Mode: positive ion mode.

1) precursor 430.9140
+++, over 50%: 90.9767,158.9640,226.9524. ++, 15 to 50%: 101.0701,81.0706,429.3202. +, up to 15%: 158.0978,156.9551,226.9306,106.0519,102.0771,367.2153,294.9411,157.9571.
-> Likely salt cluster ion: C6H6O12Na7+. (p = 0.84). Elutes at 20.3 min.

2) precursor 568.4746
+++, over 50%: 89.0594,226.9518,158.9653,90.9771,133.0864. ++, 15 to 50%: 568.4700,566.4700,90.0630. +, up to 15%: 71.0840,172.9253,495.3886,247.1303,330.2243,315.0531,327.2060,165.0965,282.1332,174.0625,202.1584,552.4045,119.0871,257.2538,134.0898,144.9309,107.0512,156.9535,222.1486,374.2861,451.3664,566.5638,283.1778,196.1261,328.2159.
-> Low-mass fragments fit 133.0864 C6H13O3+, 89.0594 C4H9O2+. Formula: undetermined. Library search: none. Elutes at 20.3 min.

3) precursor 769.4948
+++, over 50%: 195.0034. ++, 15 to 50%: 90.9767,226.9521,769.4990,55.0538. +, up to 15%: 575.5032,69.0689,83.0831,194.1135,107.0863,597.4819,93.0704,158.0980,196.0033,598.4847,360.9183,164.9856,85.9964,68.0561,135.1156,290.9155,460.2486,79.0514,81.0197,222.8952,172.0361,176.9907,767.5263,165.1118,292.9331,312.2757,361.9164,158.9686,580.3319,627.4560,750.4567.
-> Low-mass fragments fit 93.0704 C7H9+, 55.0538 C4H7+. Formula: undetermined. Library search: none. Elutes at 20.3 min.

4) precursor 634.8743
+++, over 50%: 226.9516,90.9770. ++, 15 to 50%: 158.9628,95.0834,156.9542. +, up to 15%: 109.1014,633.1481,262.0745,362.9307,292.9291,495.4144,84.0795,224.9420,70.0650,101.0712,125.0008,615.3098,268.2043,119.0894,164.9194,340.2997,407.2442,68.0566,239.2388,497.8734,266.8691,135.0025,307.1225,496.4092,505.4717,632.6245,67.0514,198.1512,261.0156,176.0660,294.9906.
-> Likely inorganic or metal-containing ion. This scan alone may not settle the call. (p = 0.78). Elutes at 20.3 min.

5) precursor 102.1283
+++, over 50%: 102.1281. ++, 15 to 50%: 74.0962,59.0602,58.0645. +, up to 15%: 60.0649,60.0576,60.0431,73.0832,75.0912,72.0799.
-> Precursor loses C2H4 to 74.0962. Low-mass fragments fit 74.0962 C4H12N+, 58.0645 C3H8N+. Formula: undetermined. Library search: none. Elutes at 20.3 min.

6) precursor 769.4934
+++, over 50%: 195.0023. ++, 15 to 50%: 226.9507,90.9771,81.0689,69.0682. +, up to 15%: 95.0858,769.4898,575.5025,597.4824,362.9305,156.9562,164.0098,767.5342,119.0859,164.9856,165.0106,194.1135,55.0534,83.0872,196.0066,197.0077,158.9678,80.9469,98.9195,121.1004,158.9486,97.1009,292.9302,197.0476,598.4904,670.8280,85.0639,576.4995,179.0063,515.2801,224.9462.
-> Low-mass fragments fit 119.0859 C9H11+, 95.0858 C7H11+. Formula: undetermined. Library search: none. Elutes at 20.3 min.

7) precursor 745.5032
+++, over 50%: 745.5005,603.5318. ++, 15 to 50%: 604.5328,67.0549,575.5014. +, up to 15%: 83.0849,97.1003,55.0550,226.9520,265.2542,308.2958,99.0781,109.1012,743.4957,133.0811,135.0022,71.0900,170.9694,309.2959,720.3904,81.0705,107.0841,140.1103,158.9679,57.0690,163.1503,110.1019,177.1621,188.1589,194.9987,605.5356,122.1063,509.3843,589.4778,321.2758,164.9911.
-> Tentative composition C40H74O10P+. This scan alone may not settle the call. Elutes at 20.4 min.

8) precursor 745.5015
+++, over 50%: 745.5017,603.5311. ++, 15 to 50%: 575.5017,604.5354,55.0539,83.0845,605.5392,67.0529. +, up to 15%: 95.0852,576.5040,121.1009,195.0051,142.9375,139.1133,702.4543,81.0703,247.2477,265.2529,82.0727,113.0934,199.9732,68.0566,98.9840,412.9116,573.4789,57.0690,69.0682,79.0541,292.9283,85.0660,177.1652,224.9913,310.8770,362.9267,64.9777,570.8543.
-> Tentative composition C40H74O10P+. This scan alone may not settle the call. Elutes at 20.4 min.

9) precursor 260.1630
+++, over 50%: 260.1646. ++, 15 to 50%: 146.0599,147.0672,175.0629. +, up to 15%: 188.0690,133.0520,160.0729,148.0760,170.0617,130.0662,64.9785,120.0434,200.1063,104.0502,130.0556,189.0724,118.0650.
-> Tentatively 2-heptyl-3-hydroxy-4(1H)-Quinolone, CCCCCCCc1nc2ccccc2c(O)c1O (C16H21NO2, [M+H]+). (p = 0.69). Elutes at 20.4 min.
Peak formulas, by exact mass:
- 260.1646 = C16H22NO2+ (precursor)
- 200.1063 = C13H14NO+ loss of C3H8O
- 175.0629 = C10H9NO2+•
- 148.0760 = C9H10NO+
- 147.0672 = C9H9NO+•
- 146.0599 = C9H8NO+
- 133.0520 = C8H7NO+•
- 118.0650 = C8H8N+
- 104.0502 = C7H6N+
Structure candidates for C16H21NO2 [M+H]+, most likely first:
- 2-heptyl-3-hydroxy-4(1H)-Quinolone, CCCCCCCc1nc2ccccc2c(O)c1O, p=69%
- other, p=31%

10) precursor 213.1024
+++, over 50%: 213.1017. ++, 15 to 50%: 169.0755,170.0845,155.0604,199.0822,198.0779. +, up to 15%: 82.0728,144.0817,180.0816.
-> [M+H]+ of C13H12N2O, probably Harmine, COc1ccc2c(c1)[nH]c1c(C)nccc12. Class: Harmala alkaloids. (p = 0.85). Elutes at 20.4 min.
Peak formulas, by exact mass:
- 213.1017 = C13H13N2O+ (precursor)
- 198.0779 = C12H10N2O+•
- 170.0845 = C11H10N2+•
- 169.0755 = C11H9N2+ loss of C2H4O
- 155.0604 = C10H7N2+ loss of C3H6O
- 144.0817 = C10H10N+ loss of C3H3NO
Structure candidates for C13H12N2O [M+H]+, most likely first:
- Harmine, COc1ccc2c(c1)[nH]c1c(C)nccc12, p=85%
- other, p=15%

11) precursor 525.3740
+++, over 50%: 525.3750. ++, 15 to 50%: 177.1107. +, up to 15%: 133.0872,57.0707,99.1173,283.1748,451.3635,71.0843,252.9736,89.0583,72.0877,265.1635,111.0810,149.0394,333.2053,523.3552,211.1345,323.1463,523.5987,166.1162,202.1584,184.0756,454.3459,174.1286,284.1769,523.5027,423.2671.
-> Low-mass fragments fit 111.0810 C7H11O+, 99.1173 C7H15+. Formula: undetermined. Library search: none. Elutes at 20.4 min.

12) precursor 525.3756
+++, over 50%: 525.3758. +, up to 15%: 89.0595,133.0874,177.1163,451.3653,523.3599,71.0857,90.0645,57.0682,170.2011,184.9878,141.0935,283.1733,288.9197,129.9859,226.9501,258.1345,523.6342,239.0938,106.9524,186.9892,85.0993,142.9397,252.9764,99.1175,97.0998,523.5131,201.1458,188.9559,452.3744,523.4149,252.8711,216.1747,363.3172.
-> Low-mass fragments fit 89.0595 C4H9O2+, 71.0857 C5H11+. Formula: undetermined. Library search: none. Elutes at 20.4 min.

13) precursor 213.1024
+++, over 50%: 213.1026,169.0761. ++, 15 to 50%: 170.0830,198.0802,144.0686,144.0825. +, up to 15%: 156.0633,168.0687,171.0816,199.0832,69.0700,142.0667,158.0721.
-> Tentatively Harmine, COc1ccc2c(c1)[nH]c1c(C)nccc12 or a related isomer (C13H12N2O, [M+H]+). This scan alone may not settle the call. (p = 0.59). Elutes at 20.4 min.
Peak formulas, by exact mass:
- 213.1026 = C13H13N2O+ (precursor)
- 170.0830 = C11H10N2+•
- 169.0761 = C11H9N2+ loss of C2H4O
- 168.0687 = C11H8N2+•
- 144.0686 = C9H8N2+•
- 69.0700 = C5H9+
Structure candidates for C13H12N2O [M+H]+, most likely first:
- Harmine, COc1ccc2c(c1)[nH]c1c(C)nccc12, p=39%
- 6-Methoxyharman, COc1ccc2[nH]c3c(C)nccc3c2c1, p=14%
- 7-methoxy-1-methyl-2H-pyrido[3,4-b]indole, COc1ccc2c3cc[nH]c(C)c-3nc2c1, p=4%
- other, p=43%

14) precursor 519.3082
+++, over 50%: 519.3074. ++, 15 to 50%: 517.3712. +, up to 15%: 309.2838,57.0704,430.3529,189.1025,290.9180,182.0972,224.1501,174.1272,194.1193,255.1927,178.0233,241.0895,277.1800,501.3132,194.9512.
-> Low-mass fragments fit 174.1272 C12H16N+, 57.0704 C4H9+. Formula: undetermined. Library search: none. Elutes at 20.4 min.

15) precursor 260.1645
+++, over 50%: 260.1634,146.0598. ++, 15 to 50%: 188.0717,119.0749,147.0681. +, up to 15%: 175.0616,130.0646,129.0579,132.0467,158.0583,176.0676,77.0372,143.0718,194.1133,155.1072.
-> [M+H]+ of C16H21NO2, probably 2-heptyl-3-hydroxy-4(1H)-Quinolone, CCCCCCCc1nc2ccccc2c(O)c1O. This scan alone may not settle the call. (p = 0.76). Elutes at 20.4 min.
Peak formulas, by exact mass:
- 260.1634 = C16H22NO2+ (precursor)
- 155.1072 = C9H15O2+
- 147.0681 = C9H9NO+•
- 146.0598 = C9H8NO+
- 130.0646 = C9H8N+
Structure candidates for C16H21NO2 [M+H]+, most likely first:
- 2-heptyl-3-hydroxy-4(1H)-Quinolone, CCCCCCCc1nc2ccccc2c(O)c1O, p=76%
- other, p=24%

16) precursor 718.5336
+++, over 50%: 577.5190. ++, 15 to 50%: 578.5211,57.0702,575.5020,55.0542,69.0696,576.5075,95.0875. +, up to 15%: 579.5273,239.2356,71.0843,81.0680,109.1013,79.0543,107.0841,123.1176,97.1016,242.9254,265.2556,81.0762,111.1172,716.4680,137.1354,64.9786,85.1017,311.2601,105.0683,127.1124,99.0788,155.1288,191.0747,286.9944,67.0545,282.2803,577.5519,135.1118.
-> Low-mass fragments fit 109.1013 C8H13+, 79.0543 C6H7+, 69.0696 C5H9+, 57.0702 C4H9+, 55.0542 C4H7+. Formula: undetermined. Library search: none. Elutes at 20.4 min.

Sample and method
Source: Pseudomonas aeruginosa
MS platform: timsTOF Pro
Strain: isolate ESP083
Method: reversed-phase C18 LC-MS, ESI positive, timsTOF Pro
Extract: methanol
Medium: LB medium
Time: grown to OD600 about 2
Material: bacterial cell pellet
Data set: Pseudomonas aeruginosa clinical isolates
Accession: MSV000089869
